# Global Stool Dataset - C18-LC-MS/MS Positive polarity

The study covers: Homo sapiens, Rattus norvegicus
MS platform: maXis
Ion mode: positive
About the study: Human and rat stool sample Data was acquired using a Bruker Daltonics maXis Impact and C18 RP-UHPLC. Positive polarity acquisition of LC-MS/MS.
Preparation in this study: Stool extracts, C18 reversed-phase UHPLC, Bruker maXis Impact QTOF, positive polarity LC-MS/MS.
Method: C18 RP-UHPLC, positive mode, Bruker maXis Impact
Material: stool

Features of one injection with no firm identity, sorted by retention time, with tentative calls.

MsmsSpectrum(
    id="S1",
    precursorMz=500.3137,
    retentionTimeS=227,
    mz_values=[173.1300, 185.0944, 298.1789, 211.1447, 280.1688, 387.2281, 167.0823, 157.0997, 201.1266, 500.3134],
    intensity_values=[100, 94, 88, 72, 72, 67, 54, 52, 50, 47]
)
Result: Not annotated.

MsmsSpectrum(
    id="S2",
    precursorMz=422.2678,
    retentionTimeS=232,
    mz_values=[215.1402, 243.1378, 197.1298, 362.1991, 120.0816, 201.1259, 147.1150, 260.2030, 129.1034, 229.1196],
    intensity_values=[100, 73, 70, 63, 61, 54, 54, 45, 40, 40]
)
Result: Low-mass fragments fit 129.1034 C6H13N2O+, 120.0816 C8H10N+.

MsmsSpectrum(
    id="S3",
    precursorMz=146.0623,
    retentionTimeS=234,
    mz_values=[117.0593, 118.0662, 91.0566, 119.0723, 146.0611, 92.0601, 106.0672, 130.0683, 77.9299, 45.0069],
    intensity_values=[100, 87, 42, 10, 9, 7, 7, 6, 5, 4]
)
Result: Precursor loses CO to 118.0662. Low-mass fragments fit 118.0662 C8H8N+.

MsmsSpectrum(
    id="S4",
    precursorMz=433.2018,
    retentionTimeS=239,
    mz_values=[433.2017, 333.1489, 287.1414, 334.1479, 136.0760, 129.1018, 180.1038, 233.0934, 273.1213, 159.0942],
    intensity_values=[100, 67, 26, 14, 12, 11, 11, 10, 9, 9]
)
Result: Precursor loses C6H10O4 to 287.1414.

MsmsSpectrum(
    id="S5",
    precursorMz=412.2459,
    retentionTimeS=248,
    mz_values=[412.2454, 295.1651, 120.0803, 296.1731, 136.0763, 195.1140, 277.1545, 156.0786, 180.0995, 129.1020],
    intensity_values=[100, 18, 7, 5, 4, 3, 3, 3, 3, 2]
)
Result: Unknown.

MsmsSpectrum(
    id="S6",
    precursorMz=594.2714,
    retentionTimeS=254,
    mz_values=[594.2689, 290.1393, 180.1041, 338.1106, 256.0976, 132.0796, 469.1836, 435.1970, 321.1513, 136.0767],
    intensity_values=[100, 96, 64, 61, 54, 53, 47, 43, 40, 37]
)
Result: Low-mass fragments fit 136.0767 C8H10NO+.

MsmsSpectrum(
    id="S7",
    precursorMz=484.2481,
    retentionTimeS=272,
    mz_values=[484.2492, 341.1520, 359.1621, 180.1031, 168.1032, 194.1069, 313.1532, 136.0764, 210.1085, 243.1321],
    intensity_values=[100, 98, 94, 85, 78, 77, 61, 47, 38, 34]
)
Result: Low-mass fragments fit 168.1032 C9H14NO2+.

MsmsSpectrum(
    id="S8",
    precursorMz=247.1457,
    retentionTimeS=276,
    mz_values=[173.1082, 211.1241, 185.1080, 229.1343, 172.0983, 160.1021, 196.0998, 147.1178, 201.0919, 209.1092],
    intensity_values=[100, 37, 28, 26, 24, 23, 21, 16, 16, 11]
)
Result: Precursor loses H2O to 229.1343, 2 H2O to 211.1241. Formula candidates: C14H19N2O2+ (score 0.80, explains 75%). Assuming C14H19N2O2+: peaks explained: 229.1343 C14H17N2O+, 211.1241 C14H15N2+, 201.0919 C13H13O2+, 185.1080 C12H13N2+, 173.1082 C11H13N2+, 147.1178 C11H15+.

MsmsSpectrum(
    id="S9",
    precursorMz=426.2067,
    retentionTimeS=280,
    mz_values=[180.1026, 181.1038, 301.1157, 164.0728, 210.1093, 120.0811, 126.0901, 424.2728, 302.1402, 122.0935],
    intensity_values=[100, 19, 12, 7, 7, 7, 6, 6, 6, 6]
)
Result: Low-mass fragments fit 120.0811 C8H10N+.

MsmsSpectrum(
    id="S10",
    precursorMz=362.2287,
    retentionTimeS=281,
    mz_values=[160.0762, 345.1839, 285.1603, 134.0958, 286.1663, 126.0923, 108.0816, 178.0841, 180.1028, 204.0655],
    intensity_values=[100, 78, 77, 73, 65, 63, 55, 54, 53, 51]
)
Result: Low-mass fragments fit 126.0923 C7H12NO+, 108.0816 C7H10N+.

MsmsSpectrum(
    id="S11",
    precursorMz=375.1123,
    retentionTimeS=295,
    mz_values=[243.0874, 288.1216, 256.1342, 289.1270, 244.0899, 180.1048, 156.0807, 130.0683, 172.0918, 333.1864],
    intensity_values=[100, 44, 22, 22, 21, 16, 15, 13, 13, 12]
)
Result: Low-mass fragments fit 156.0807 C11H10N+.

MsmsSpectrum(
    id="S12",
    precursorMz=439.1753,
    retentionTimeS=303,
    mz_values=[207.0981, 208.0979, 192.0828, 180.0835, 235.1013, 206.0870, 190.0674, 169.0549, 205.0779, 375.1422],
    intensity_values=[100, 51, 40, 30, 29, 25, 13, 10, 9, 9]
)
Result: Formula candidates: C17H31N2O9S+ (score 0.09, explains 96%).

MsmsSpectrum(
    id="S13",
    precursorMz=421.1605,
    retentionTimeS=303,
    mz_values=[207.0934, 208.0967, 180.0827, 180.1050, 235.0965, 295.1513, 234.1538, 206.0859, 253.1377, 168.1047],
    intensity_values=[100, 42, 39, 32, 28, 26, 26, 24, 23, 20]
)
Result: Tentative composition C22H19F2N6O+. Estimated probability 0.52.
Peaks:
180.0827: C10H11FNO+
206.0859: C6H10F2N5O+
207.0934: C11H12FN2O+
235.0965: C14H11N4+
253.1377: C18H18F+
Possible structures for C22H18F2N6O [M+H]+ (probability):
CN(Cc1ccc(-c2ccccc2-c2nn[nH]n2)cc1)C(=O)Nc1ccc(F)cc1F: 22%
none of these: 78%

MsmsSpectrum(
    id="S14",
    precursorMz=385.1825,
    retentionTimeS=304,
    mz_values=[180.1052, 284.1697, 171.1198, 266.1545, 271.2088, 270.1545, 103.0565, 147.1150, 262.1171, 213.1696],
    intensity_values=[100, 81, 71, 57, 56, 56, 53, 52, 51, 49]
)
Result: Unassigned.

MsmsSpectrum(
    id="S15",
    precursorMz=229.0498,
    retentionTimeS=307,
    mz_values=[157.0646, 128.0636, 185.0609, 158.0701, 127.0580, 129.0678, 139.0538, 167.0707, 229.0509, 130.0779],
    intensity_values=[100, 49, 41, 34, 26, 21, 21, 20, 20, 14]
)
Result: The ion is C13H9O4+. Much of the strong signal is not assigned to this ion.
